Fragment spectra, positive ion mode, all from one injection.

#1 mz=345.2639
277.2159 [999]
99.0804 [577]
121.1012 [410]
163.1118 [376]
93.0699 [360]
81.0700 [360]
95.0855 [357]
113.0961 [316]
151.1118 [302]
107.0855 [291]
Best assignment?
Tentatively the lipid FA 18:1;O3 methyl ester (C19H36O5, [M+H]+). It comes off at 9.8 min.
Assigned peaks: m/z 81.0700 C6H9+; m/z 93.0699 C7H9+; m/z 95.0855 C7H11+; m/z 99.0804 C6H11O+; m/z 107.0855 C8H11+; m/z 113.0961 C7H13O+; m/z 121.1012 C9H13+; m/z 151.1118 C10H15O+ loss of C9H22O4; m/z 163.1118 C11H15O+ loss of C8H22O4; m/z 277.2159 C18H29O2+ loss of CH8O3

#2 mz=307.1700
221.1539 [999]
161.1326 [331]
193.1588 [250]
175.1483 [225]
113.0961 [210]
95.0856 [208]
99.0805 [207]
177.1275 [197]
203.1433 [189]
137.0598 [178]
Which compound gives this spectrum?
Small ions: 161.1326 C12H17+, 137.0598 C8H9O2+, 113.0961 C7H13O+, 99.0805 C6H11O+, 95.0856 C7H11+. Tentative formulas, best first: C21H23O2+ (91% of fragment height). It comes off at 9.9 min.

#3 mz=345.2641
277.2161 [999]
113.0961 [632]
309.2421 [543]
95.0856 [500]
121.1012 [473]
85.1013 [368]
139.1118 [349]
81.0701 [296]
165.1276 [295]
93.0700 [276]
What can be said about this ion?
Tentatively the lipid FA 18:1;O3 methyl ester (C19H36O5, [M+H]+). It comes off at 9.9 min.
Assigned peaks: m/z 81.0701 C6H9+; m/z 85.1013 C6H13+; m/z 93.0700 C7H9+; m/z 95.0856 C7H11+; m/z 113.0961 C7H13O+; m/z 121.1012 C9H13+; m/z 139.1118 C9H15O+; m/z 165.1276 C11H17O+ loss of C8H20O4; m/z 277.2161 C18H29O2+ loss of CH8O3; m/z 309.2421 C19H33O3+ loss of 2 H2O

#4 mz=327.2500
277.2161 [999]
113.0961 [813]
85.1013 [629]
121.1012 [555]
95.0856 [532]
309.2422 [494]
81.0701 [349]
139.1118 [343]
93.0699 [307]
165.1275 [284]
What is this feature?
Small ions: 121.1012 C9H13+, 113.0961 C7H13O+, 95.0856 C7H11+, 93.0699 C7H9+, 85.1013 C6H13+, 81.0701 C6H9+. It comes off at 9.9 min.

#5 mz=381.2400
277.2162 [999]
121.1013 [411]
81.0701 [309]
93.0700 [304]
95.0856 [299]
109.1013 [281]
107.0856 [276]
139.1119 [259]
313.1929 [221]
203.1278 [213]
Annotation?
Small ions: 139.1119 C9H15O+, 121.1013 C9H13+, 109.1013 C8H13+, 107.0856 C8H11+, 95.0856 C7H11+, 93.0700 C7H9+, 81.0701 C6H9+. Tentative formulas, best first: C18H38O6P+ (96% of fragment height). It comes off at 10.0 min.

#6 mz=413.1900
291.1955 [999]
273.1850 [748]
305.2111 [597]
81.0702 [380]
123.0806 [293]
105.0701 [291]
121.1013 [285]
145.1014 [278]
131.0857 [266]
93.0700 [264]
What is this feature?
Small ions: 145.1014 C11H13+, 131.0857 C10H11+, 123.0806 C8H11O+, 121.1013 C9H13+, 105.0701 C8H9+, 93.0700 C7H9+, 81.0702 C6H9+. It comes off at 10.0 min.

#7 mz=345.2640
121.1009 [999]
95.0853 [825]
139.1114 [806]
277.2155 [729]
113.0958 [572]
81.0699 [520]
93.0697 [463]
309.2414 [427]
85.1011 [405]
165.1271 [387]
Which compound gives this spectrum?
Tentatively the lipid FA 18:1;O3 methyl ester (C19H36O5, [M+H]+). It comes off at 10.1 min.
Assigned peaks: m/z 81.0699 C6H9+; m/z 85.1011 C6H13+; m/z 93.0697 C7H9+; m/z 95.0853 C7H11+; m/z 113.0958 C7H13O+; m/z 121.1009 C9H13+; m/z 139.1114 C9H15O+; m/z 165.1271 C11H17O+ loss of C8H20O4; m/z 277.2155 C18H29O2+ loss of CH8O3

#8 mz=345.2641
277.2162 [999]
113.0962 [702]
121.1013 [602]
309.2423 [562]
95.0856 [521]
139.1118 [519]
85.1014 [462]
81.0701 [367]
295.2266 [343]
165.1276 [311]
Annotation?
Tentatively the lipid FA 18:1;O3 methyl ester (C19H36O5, [M+H]+). It comes off at 10.2 min.
Assigned peaks: m/z 81.0701 C6H9+; m/z 85.1014 C6H13+; m/z 95.0856 C7H11+; m/z 113.0962 C7H13O+; m/z 121.1013 C9H13+; m/z 139.1118 C9H15O+; m/z 165.1276 C11H17O+ loss of C8H20O4; m/z 277.2162 C18H29O2+ loss of CH8O3; m/z 295.2266 C18H31O3+ loss of CH6O2; m/z 309.2423 C19H33O3+ loss of 2 H2O

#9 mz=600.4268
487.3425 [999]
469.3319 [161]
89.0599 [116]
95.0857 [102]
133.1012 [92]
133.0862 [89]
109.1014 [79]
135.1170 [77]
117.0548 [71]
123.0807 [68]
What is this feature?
Tentative formulas, best first: C36H58NO6+ (100% of fragment height). If C36H58NO6+: assigned ions: 487.3425 C30H47O5+, 469.3319 C30H45O4+, 135.1170 C10H15+, 133.1012 C10H13+, 123.0807 C8H11O+, 117.0548 C5H9O3+, 109.1014 C8H13+, 95.0857 C7H11+. It comes off at 10.5 min.

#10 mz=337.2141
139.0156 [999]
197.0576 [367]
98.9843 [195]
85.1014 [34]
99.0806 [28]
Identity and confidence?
Tentative formulas, best first: C16H34O5P+ (100% of fragment height); C21H30NaO2+ (100% of fragment height). The first would be C16H33O5P as [M+H]+. If C16H34O5P+: peaks explained: 197.0576 C6H14O5P+, 139.0156 C3H8O4P+, 98.9843 H4O4P+. It comes off at 10.5 min.

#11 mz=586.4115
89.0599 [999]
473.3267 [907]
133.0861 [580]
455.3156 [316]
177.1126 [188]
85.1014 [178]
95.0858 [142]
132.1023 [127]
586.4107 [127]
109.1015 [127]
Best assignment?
Best ion formula, uncertain: C35H56NO6+. This scan alone may not settle the call. It comes off at 10.6 min.
Assigned peaks: m/z 85.1014 C6H13+; m/z 95.0858 C7H11+; m/z 109.1015 C8H13+; m/z 132.1023 C6H14NO2+; m/z 455.3156 C29H43O4+ loss of C6H13NO2; m/z 473.3267 C29H45O5+ loss of C6H11NO; m/z 586.4107 C35H56NO6+ (precursor)

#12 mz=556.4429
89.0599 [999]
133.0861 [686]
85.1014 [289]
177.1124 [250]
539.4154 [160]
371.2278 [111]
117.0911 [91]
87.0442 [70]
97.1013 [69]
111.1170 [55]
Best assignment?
[M+NH4]+ of C28H58O9; a weak lead is Octaethylene glycol monododecyl ether, CCCCCCCCCCCCOCCOCCOCCOCCOCCOCCOCCOCCO or something close to it. It comes off at 10.6 min.
Assigned peaks: m/z 85.1014 C6H13+; m/z 87.0442 C4H7O2+; m/z 89.0599 C4H9O2+; m/z 97.1013 C7H13+; m/z 111.1170 C8H15+; m/z 117.0911 C6H13O2+; m/z 133.0861 C6H13O3+; m/z 177.1124 C8H17O4+; m/z 371.2278 C16H35O9+ loss of C12H27N; m/z 539.4154 C28H59O9+ loss of NH3
Structure candidates for C28H58O9 [M+NH4]+, most likely first: Octaethylene glycol monododecyl ether, CCCCCCCCCCCCOCCOCCOCCOCCOCCOCCOCCOCCO, p=0.58; other, p=0.42

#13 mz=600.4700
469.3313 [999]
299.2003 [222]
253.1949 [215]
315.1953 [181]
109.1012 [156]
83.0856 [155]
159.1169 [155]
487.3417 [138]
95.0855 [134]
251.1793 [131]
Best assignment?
Likely formula C30H62O10 ([M+NH4]+, ion C30H66NO10+). This scan alone may not settle the call. It comes off at 10.6 min.
Assigned peaks: m/z 83.0856 C6H11+; m/z 95.0855 C7H11+; m/z 109.1012 C8H13+; m/z 159.1169 C12H15+; m/z 251.1793 C19H23+; m/z 253.1949 C19H25+; m/z 299.2003 C20H27O2+; m/z 315.1953 C20H27O3+
Structure candidates for C30H62O10 [M+NH4]+, most likely first: CCCCCCCCCCOCC(C)OCC(C)OCCOCCOCCOCCOCCOCCOCCO, p=0.42; Polidocanol, CCCCCCCCCCCCOCCOCCOCCOCCOCCOCCOCCOCCOCCO, p=0.03; other, p=0.55

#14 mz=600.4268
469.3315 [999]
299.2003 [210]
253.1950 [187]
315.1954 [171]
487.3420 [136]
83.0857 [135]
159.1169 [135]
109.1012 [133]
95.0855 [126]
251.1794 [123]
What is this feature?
Tentative formulas, best first: C36H58NO6+ (100% of fragment height). If C36H58NO6+: fragment formulas: 487.3420 C30H47O5+, 469.3315 C30H45O4+, 315.1954 C20H27O3+, 299.2003 C20H27O2+, 253.1950 C19H25+, 251.1794 C19H23+, 159.1169 C12H15+, 109.1012 C8H13+, 95.0855 C7H11+, 83.0857 C6H11+. It comes off at 10.6 min.

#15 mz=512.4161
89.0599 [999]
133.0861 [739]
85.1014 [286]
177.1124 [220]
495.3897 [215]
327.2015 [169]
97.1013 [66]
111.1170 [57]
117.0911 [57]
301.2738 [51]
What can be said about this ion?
[M+NH4]+ of C26H54O8; probably Dodecylheptaglycol, CCCCCCCCCCCCOCCOCCOCCOCCOCCOCCOCCO or a near isomer. It comes off at 10.6 min.
Assigned peaks: m/z 85.1014 C6H13+; m/z 89.0599 C4H9O2+; m/z 97.1013 C7H13+; m/z 111.1170 C8H15+; m/z 117.0911 C6H13O2+; m/z 133.0861 C6H13O3+; m/z 177.1124 C8H17O4+; m/z 327.2015 C14H31O8+ loss of C12H27N; m/z 495.3897 C26H55O8+ loss of NH3
Structure candidates for C26H54O8 [M+NH4]+, most likely first: Dodecylheptaglycol, CCCCCCCCCCCCOCCOCCOCCOCCOCCOCCOCCO, p=0.70; other, p=0.30

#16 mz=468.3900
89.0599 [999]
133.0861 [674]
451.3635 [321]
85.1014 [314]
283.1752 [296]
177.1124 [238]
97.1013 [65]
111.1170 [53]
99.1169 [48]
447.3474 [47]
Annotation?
Likely formula C24H50O7 ([M+NH4]+, ion C24H54NO7+). It comes off at 10.6 min.
Assigned peaks: m/z 85.1014 C6H13+; m/z 97.1013 C7H13+; m/z 99.1169 C7H15+; m/z 111.1170 C8H15+; m/z 283.1752 C12H27O7+ loss of C12H27N; m/z 451.3635 C24H51O7+ loss of NH3
Structure candidates for C24H50O7 [M+NH4]+, most likely first: Hexaethylene glycol monododecyl ether, CCCCCCCCCCCCOCCOCCOCCOCCOCCOCCO, p=0.38; CCCCCCCCCCC(C)OCCOCCOCCOCCOCCOCCO (in silico), p=0.05; other, p=0.57

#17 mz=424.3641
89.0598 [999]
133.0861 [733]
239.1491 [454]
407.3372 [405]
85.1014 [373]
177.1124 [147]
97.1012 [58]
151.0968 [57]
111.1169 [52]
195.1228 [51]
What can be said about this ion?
[M+NH4]+ of C22H46O6; probably Laureth-5, CCCCCCCCCCCCOCCOCCOCCOCCOCCO or a near isomer. Class: Organooxygen compounds. It comes off at 10.6 min.
Assigned peaks: m/z 85.1014 C6H13+; m/z 97.1012 C7H13+; m/z 111.1169 C8H15+; m/z 151.0968 C6H15O4+; m/z 195.1228 C8H19O5+; m/z 239.1491 C10H23O6+ loss of C12H27N; m/z 407.3372 C22H47O6+ loss of NH3
Structure candidates for C22H46O6 [M+NH4]+, most likely first: Laureth-5, CCCCCCCCCCCCOCCOCCOCCOCCOCCO, p=0.82; other, p=0.18

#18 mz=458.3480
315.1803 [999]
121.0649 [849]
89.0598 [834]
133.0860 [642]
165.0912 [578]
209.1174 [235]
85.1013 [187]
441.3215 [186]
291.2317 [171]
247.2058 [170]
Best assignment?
[M+NH4]+ of C25H44O6; a weak lead is CCCCCCCCCc1ccc(OCCOCCOCCOCCOCCO)cc1 or something close to it. It comes off at 10.7 min.
Assigned peaks: m/z 85.1013 C6H13+; m/z 121.0649 C8H9O+; m/z 165.0912 C10H13O2+; m/z 209.1174 C12H17O3+; m/z 247.2058 C17H27O+; m/z 315.1803 C16H27O6+ loss of C9H21N; m/z 441.3215 C25H45O6+ loss of NH3
Structure candidates for C25H44O6 [M+NH4]+, most likely first: CCCCCCC(C)(C)c1ccc(OCCOCCOCCOCCOCCO)cc1, p=0.28; CCCCCCCCCc1ccc(OCCOCCOCCOCCOCCO)cc1, p=0.14; other, p=0.58

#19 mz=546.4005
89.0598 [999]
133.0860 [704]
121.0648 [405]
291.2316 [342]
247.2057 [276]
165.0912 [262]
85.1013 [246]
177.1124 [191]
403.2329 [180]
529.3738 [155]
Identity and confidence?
[M+NH4]+ of C29H52O8; a weak lead is CCCCCCCCCc1ccc(OCCOCCOCCOCCOCCOCCOCCO)cc1 or something close to it. It comes off at 10.7 min.
Assigned peaks: m/z 85.1013 C6H13+; m/z 121.0648 C8H9O+; m/z 165.0912 C10H13O2+; m/z 247.2057 C17H27O+; m/z 291.2316 C19H31O2+; m/z 403.2329 C20H35O8+ loss of C9H21N; m/z 529.3738 C29H53O8+ loss of NH3
Structure candidates for C29H52O8 [M+NH4]+, most likely first: CCCCCCCCCc1ccc(OCCOCCOCCOCCOCCOCCOCCO)cc1, p=0.22; CCCCCCC(C)(C)c1ccc(OCCOCCOCCOCCOCCOCCOCCO)cc1, p=0.18; other, p=0.60

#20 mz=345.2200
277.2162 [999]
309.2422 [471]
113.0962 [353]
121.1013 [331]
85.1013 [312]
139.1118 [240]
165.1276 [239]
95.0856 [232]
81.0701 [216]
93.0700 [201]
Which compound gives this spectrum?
Mass differences fit HCl to 309.2422. Small ions: 165.1276 C11H17O+, 139.1118 C9H15O+, 121.1013 C9H13+, 113.0962 C7H13O+, 95.0856 C7H11+, 93.0700 C7H9+, 85.1013 C6H13+, 81.0701 C6H9+. It comes off at 10.7 min.

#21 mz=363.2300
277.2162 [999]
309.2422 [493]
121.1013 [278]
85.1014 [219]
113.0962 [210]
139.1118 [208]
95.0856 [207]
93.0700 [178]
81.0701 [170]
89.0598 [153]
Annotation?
Small ions: 139.1118 C9H15O+, 121.1013 C9H13+, 113.0962 C7H13O+, 95.0856 C7H11+, 93.0700 C7H9+, 89.0598 C4H9O2+, 85.1014 C6H13+, 81.0701 C6H9+. It comes off at 10.7 min.

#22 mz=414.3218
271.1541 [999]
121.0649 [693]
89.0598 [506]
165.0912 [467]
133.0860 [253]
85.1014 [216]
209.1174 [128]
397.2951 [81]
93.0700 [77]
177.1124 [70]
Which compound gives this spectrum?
Likely formula C23H40O5 ([M+NH4]+, ion C23H44NO5+). It comes off at 10.7 min.
Assigned peaks: m/z 85.1014 C6H13+; m/z 93.0700 C7H9+; m/z 121.0649 C8H9O+; m/z 165.0912 C10H13O2+; m/z 209.1174 C12H17O3+; m/z 271.1541 C14H23O5+ loss of C9H21N; m/z 397.2951 C23H41O5+ loss of NH3
Structure candidates for C23H40O5 [M+NH4]+, most likely first: CCCCCCC(C)(C)c1ccc(OCCOCCOCCOCCO)cc1, p=0.30; other, p=0.70

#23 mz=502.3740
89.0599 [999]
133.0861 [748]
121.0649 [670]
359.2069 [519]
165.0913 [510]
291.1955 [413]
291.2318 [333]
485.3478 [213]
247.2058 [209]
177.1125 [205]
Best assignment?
[M+NH4]+ of C27H48O7; a weak lead is CCCCCCCCCc1ccc(OCCOCCOCCOCCOCCOCCO)cc1 or something close to it. It comes off at 10.7 min.
Assigned peaks: m/z 121.0649 C8H9O+; m/z 165.0913 C10H13O2+; m/z 247.2058 C17H27O+; m/z 359.2069 C18H31O7+ loss of C9H21N; m/z 485.3478 C27H49O7+ loss of NH3
Structure candidates for C27H48O7 [M+NH4]+, most likely first: CCCCCCC(C)(C)c1ccc(OCCOCCOCCOCCOCCOCCO)cc1, p=0.21; CCCCCCCCCc1ccc(OCCOCCOCCOCCOCCOCCO)cc1, p=0.14; other, p=0.65

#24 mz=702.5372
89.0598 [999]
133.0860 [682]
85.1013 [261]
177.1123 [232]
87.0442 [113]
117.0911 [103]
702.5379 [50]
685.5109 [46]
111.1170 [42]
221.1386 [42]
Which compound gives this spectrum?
Likely formula C35H72O12 ([M+NH4]+, ion C35H76NO12+). It comes off at 10.8 min.
Assigned peaks: m/z 85.1013 C6H13+; m/z 87.0442 C4H7O2+; m/z 89.0598 C4H9O2+; m/z 111.1170 C8H15+; m/z 117.0911 C6H13O2+; m/z 133.0860 C6H13O3+; m/z 177.1123 C8H17O4+; m/z 221.1386 C10H21O5+; m/z 685.5109 C35H73O12+ loss of NH3; m/z 702.5379 C35H76NO12+ (precursor)
Structure candidates for C35H72O12 [M+NH4]+, most likely first: CCCCCCCCCCCCCOCCOCCOCCOCCOCCOCCOCCOCCOCCOCCOCCO, p=0.47; CC(C)CCCCCCCCCCOCCOCCOCCOCCOCCOCCOCCOCCOCCOCCOCCO, p=0.04; other, p=0.49

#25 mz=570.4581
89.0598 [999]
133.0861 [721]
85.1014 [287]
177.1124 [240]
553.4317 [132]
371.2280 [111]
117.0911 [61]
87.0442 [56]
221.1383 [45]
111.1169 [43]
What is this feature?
Likely formula C29H60O9 ([M+NH4]+, ion C29H64NO9+). Class: Organooxygen compounds. It comes off at 10.8 min.
Assigned peaks: m/z 85.1014 C6H13+; m/z 87.0442 C4H7O2+; m/z 89.0598 C4H9O2+; m/z 111.1169 C8H15+; m/z 117.0911 C6H13O2+; m/z 133.0861 C6H13O3+; m/z 177.1124 C8H17O4+; m/z 221.1383 C10H21O5+; m/z 371.2280 C16H35O9+ loss of C13H29N; m/z 553.4317 C29H61O9+ loss of NH3
Structure candidates for C29H60O9 [M+NH4]+, most likely first: CCCCCCCCCCCCCOCCOCCOCCOCCOCCOCCOCCOCCO, p=0.24; CCCCCCCCCCCCOCCOCCOCCOCCOCCOCCOCCOCCOC, p=0.04; CC(C)CCCCCCCCCCOCCOCCOCCOCCOCCOCCOCCOCCO, p=0.03; other, p=0.69

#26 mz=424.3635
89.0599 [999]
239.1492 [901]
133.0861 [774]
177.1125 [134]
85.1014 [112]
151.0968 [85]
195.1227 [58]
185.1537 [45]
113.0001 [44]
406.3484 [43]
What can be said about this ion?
[M+NH4]+ of C22H46O6; probably Laureth-5, CCCCCCCCCCCCOCCOCCOCCOCCOCCO or a near isomer. It comes off at 10.8 min.
Assigned peaks: m/z 85.1014 C6H13+; m/z 151.0968 C6H15O4+; m/z 185.1537 C11H21O2+; m/z 195.1227 C8H19O5+; m/z 239.1492 C10H23O6+ loss of C12H27N
Structure candidates for C22H46O6 [M+NH4]+, most likely first: Laureth-5, CCCCCCCCCCCCOCCOCCOCCOCCOCCO, p=0.79; other, p=0.21

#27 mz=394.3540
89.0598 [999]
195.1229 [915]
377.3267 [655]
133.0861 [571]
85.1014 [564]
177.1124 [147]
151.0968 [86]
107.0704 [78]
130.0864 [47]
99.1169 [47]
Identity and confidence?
Mass differences fit NH3 to 377.3267. Small ions: 151.0968 C6H15O4+, 133.0861 C6H13O3+, 107.0704 C4H11O3+, 89.0598 C4H9O2+, 85.1014 C6H13+. It comes off at 10.8 min.

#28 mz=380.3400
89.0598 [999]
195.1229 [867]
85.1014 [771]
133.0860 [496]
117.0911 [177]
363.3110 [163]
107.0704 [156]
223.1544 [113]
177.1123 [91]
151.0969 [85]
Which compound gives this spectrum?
Small ions: 151.0969 C6H15O4+, 133.0860 C6H13O3+, 117.0911 C6H13O2+, 107.0704 C4H11O3+, 89.0598 C4H9O2+, 85.1014 C6H13+. It comes off at 10.9 min.

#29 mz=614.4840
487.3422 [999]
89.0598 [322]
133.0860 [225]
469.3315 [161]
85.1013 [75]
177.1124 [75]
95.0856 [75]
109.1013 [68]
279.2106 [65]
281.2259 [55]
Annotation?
Best ion formula, uncertain: C31H68NO10+. Some main peaks are unassigned, so the spectrum may be mixed. It comes off at 10.9 min.

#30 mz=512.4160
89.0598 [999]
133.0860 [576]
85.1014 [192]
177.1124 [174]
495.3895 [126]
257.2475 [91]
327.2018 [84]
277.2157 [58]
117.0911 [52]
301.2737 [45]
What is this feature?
[M+NH4]+ of C26H54O8; probably Dodecylheptaglycol, CCCCCCCCCCCCOCCOCCOCCOCCOCCOCCOCCO or a near isomer. Class: Organooxygen compounds. It comes off at 10.9 min.
Assigned peaks: m/z 85.1014 C6H13+; m/z 89.0598 C4H9O2+; m/z 117.0911 C6H13O2+; m/z 133.0860 C6H13O3+; m/z 177.1124 C8H17O4+; m/z 257.2475 C16H33O2+; m/z 277.2157 C18H29O2+; m/z 327.2018 C14H31O8+ loss of C12H27N; m/z 495.3895 C26H55O8+ loss of NH3
Structure candidates for C26H54O8 [M+NH4]+, most likely first: Dodecylheptaglycol, CCCCCCCCCCCCOCCOCCOCCOCCOCCOCCOCCO, p=0.70; other, p=0.30

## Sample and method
Source given for the study: environmental samples
MS platform: Q Exactive
Preparation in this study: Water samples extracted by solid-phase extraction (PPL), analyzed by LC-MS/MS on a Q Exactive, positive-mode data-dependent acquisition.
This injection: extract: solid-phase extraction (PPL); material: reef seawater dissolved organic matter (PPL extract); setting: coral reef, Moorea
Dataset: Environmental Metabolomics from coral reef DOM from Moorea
